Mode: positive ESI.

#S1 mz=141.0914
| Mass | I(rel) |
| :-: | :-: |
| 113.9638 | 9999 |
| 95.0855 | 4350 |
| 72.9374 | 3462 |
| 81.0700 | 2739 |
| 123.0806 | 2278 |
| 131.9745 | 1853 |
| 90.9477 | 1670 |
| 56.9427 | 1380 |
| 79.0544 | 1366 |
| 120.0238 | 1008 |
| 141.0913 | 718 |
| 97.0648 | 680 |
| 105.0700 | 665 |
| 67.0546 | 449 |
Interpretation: Ion formula C8H13O2+; adduct and structure open. A better scan would help confirm this. Much of the strong signal is not assigned to this ion. RT 2.4 min.

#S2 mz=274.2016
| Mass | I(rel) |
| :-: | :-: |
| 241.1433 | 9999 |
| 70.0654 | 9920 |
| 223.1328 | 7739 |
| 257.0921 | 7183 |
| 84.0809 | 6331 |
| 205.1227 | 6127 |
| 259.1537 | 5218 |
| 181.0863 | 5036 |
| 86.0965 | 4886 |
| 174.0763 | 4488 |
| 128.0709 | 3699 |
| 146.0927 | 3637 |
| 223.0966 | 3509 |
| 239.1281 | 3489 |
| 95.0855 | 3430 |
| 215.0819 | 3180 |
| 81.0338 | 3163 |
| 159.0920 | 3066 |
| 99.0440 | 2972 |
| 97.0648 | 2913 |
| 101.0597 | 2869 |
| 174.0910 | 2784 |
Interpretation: Ion formula C14H28NO4+; adduct and structure open. A better scan would help confirm this. RT 2.5 min.

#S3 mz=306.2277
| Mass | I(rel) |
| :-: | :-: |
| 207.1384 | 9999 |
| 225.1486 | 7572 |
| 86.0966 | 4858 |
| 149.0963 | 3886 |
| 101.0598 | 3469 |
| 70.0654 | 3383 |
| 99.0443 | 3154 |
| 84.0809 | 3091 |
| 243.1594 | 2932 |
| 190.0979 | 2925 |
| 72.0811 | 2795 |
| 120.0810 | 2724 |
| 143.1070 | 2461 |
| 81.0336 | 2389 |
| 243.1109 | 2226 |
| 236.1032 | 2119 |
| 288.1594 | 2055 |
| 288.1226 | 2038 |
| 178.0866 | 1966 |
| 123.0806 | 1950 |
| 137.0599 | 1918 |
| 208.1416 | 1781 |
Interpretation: Ion formula probably C15H32NO5+. RT 2.5 min.

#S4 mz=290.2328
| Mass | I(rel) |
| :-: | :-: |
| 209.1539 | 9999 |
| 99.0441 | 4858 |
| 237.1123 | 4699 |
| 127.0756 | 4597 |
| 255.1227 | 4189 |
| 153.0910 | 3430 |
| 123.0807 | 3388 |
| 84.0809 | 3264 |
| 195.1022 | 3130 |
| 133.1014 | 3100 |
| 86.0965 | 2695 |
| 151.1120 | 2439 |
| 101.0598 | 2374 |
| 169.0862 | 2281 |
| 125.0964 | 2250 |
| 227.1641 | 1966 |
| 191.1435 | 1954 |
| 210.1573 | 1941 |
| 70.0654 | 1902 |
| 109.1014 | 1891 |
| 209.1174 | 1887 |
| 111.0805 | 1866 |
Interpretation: Ion formula probably C15H32NO4+. RT 2.6 min.

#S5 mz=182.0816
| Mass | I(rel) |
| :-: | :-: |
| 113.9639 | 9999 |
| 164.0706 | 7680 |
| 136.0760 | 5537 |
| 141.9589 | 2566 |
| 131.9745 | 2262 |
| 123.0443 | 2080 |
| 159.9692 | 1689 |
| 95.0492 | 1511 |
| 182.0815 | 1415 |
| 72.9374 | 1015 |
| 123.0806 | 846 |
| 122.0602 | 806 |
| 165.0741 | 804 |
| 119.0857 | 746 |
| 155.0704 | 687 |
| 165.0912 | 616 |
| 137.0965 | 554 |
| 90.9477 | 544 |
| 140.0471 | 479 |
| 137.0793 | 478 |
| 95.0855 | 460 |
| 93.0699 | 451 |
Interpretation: Assigned ions: 164.0706 C9H10NO2+, 136.0760 C8H10NO+, 123.0443 C7H7O2+, 95.0492 C6H7O+. Ion C9H12NO3+, likely [M+H]+ of C9H11NO3; structure open. RT 2.7 min.

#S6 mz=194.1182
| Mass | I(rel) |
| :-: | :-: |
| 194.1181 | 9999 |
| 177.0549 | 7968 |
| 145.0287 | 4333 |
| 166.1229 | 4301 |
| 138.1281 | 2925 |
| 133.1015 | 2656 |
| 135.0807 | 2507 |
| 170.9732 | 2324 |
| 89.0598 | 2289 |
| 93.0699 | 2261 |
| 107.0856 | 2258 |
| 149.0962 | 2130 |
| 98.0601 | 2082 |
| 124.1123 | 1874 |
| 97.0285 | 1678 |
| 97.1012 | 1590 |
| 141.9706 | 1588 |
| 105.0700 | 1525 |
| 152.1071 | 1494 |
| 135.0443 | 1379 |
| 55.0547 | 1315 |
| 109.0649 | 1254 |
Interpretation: Ion formula probably C11H16NO2+. A better scan would help confirm this. RT 2.8 min.

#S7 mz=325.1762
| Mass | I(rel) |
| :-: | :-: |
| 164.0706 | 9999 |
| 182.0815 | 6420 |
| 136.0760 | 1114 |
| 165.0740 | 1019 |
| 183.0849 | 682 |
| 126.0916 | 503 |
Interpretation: Ion formula probably C16H25N2O5+. Another ion of the same compound would help confirm this. RT 2.9 min.

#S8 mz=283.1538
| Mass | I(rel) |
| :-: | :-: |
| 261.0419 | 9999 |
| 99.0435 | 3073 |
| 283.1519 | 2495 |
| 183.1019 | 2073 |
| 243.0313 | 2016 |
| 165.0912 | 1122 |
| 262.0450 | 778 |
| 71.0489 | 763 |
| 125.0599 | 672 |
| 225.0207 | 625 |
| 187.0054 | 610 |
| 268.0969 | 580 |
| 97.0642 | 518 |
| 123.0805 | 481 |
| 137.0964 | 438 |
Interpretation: Ion formula C15H23O5+; adduct and structure open. A better scan would help confirm this. Much of the strong signal is not assigned to this ion. RT 3.0 min.

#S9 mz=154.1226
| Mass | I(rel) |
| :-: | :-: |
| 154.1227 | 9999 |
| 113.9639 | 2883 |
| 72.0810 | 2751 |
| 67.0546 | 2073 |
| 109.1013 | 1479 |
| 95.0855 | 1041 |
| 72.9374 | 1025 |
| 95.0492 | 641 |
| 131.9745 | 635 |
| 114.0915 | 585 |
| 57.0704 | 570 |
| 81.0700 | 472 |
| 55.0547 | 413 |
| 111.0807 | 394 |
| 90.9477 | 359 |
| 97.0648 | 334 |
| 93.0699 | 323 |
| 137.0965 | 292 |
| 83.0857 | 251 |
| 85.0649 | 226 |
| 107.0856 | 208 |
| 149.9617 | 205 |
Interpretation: Peaks explained: 109.1013 C8H13+, 72.0810 C4H10N+, 67.0546 C5H7+. Ion formula probably C9H16NO+. RT 3.3 min.
Candidates for C9H17NO2 [M+H-H2O]+, with the chance of each: gabapentin, NCC1(CC(=O)O)CCCCC1 (0.30); other (0.70)

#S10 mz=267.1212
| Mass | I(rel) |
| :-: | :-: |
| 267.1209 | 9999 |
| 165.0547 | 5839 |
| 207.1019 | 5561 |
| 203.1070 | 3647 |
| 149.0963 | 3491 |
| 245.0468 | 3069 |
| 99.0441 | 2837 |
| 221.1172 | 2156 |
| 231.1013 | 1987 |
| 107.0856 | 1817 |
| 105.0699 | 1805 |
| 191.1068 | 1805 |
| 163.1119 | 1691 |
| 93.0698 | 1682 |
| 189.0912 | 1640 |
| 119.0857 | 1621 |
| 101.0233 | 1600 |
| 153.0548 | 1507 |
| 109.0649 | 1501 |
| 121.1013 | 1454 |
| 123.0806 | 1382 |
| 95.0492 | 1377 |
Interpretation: Neutral losses: 2 H2O to 231.1013, CH2O2 to 221.1172. Low-mass fragments fit 149.0963 C10H13O+, 107.0856 C8H11+, 99.0441 C5H7O2+. RT 3.3 min.

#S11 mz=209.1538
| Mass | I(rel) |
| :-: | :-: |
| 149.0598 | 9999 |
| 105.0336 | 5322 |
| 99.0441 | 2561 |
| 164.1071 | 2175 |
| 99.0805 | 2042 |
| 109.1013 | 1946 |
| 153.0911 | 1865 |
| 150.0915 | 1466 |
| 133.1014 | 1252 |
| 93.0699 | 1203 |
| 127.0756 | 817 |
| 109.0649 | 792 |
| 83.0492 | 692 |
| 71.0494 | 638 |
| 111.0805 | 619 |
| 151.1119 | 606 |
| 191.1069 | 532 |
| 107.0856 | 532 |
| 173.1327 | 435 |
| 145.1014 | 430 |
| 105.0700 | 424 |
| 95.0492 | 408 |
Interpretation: Ion C13H21O2+, likely [M+H]+ of C13H20O2; structure open. RT 3.3 min.

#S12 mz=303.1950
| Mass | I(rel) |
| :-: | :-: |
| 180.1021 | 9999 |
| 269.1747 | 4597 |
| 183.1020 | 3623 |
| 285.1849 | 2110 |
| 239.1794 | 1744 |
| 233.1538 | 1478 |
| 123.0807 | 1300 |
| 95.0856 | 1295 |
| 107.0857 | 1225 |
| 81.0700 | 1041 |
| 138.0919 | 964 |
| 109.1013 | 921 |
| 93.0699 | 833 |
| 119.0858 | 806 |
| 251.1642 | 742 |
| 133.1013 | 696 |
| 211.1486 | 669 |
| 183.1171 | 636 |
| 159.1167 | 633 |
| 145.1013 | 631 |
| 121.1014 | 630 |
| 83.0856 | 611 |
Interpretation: Ion formula probably C19H27O3+. A better scan would help confirm this. Much of the strong signal is not assigned to this ion. RT 3.4 min.

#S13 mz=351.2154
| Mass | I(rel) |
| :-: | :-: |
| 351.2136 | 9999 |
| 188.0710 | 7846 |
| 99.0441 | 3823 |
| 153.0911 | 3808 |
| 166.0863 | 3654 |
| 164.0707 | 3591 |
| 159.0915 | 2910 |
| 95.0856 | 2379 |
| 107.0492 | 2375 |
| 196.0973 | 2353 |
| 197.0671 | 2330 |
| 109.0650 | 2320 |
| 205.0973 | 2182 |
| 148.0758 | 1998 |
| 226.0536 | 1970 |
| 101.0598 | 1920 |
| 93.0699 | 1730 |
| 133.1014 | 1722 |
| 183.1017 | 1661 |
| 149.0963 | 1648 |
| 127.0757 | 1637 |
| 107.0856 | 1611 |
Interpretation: Low-mass fragments fit 159.0915 C10H11N2+, 99.0441 C5H7O2+, 95.0856 C7H11+. RT 3.4 min.

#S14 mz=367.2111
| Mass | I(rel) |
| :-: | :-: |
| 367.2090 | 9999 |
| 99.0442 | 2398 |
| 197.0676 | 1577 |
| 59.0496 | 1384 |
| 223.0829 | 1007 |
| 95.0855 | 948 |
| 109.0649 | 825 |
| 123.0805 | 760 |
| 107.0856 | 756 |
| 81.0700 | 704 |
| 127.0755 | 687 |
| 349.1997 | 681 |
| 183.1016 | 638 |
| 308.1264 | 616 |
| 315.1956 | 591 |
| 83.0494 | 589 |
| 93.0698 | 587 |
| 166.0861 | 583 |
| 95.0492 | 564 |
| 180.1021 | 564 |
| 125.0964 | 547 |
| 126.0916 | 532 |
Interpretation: Low-mass fragments fit 99.0442 C5H7O2+, 95.0855 C7H11+, 59.0496 C3H7O+. RT 3.4 min.

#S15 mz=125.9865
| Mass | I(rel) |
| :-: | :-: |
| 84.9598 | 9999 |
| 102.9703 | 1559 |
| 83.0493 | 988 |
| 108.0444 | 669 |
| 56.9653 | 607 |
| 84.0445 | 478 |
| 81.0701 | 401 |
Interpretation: Likely calcium adduct ion: CaC3H4NO2+. RT 3.5 min.

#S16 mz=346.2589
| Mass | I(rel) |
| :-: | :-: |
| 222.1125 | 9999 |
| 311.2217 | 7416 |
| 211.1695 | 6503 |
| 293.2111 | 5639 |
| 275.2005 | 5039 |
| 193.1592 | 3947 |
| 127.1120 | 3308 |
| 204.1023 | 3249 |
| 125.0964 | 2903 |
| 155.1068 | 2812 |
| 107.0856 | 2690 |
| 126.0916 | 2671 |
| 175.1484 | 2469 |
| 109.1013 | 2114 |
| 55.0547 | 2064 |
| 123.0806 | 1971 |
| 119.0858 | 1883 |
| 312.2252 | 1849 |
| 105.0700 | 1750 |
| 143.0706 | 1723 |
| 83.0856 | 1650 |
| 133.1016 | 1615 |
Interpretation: Assigned ions: 311.2217 C18H31O4+, 211.1695 C13H23O2+. Ion formula C18H36NO5+; adduct and structure open. RT 3.5 min.

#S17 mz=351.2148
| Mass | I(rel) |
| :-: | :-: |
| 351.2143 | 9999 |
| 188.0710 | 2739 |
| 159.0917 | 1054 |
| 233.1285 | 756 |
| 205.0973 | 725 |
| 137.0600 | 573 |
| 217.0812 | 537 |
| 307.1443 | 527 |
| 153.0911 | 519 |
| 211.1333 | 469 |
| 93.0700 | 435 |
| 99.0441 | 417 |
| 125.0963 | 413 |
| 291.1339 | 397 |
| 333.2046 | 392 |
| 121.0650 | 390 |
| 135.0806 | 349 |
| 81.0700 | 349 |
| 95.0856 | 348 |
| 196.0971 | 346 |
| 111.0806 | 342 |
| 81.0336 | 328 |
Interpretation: Ion formula probably C18H32NaO5+. A better scan would help confirm this. RT 3.6 min.

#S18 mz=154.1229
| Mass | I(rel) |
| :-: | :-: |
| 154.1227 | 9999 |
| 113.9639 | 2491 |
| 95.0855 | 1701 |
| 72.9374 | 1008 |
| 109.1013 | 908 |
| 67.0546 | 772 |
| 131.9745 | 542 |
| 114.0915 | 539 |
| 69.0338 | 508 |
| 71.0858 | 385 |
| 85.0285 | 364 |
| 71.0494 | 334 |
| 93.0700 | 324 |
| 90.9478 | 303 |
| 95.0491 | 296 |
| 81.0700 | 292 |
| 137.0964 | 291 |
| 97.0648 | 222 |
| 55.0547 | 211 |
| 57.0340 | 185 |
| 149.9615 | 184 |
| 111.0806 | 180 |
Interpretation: Ion formula probably C9H16NO+. RT 3.7 min.
Candidates for C9H17NO2 [M+H-H2O]+, with the chance of each: gabapentin, NCC1(CC(=O)O)CCCCC1 (0.30); other (0.70)

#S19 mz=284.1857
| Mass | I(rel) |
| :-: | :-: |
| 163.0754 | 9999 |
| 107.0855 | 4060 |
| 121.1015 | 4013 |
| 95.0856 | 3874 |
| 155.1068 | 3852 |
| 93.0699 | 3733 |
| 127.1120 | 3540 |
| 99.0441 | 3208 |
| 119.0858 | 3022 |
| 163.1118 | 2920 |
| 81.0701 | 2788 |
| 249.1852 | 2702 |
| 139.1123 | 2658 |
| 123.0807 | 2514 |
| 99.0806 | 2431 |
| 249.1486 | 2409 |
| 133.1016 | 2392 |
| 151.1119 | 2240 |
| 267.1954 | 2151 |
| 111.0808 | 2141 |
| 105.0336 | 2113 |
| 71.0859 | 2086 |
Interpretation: Ion C15H26NO4+, likely [M+NH4]+ of C15H22O4; structure open. RT 3.8 min.

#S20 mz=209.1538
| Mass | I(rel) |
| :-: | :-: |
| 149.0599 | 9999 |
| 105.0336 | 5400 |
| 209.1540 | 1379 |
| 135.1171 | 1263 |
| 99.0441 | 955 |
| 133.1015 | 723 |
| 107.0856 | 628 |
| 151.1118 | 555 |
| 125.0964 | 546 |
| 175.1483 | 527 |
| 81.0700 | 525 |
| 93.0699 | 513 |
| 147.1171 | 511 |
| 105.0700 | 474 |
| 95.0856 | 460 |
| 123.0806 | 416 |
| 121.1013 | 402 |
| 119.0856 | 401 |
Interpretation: Ion formula probably C13H21O2+. Much of the strong signal is not assigned to this ion. RT 3.8 min.

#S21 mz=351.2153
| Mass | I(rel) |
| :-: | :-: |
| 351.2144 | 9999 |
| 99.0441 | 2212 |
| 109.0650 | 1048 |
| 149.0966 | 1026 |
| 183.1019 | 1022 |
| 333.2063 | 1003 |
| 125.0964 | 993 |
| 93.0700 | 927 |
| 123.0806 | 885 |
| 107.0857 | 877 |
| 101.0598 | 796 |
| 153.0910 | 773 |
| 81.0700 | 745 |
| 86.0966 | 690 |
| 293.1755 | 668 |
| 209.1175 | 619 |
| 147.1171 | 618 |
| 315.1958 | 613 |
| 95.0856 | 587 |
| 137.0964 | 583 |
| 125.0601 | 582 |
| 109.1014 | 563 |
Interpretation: Neutral losses: H2O to 333.2063. Low-mass fragments fit 149.0966 C10H13O+, 109.0650 C7H9O+, 99.0441 C5H7O2+. RT 3.8 min.

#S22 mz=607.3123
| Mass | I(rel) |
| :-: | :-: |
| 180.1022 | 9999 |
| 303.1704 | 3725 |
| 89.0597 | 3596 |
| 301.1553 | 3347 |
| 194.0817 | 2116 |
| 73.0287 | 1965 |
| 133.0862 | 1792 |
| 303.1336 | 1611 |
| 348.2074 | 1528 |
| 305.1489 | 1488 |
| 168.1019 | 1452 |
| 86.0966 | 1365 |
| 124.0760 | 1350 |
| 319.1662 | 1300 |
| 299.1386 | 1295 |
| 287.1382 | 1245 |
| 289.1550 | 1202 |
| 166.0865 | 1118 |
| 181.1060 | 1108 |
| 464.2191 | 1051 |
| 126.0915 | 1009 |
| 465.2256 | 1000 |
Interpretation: Peaks explained: 303.1704 C17H23N2O3+, 180.1022 C10H14NO2+. Ion C33H43N4O7+, likely [M+H]+ of C33H42N4O7; structure open. Class: Tetrapyrroles and derivatives. RT 3.8 min.

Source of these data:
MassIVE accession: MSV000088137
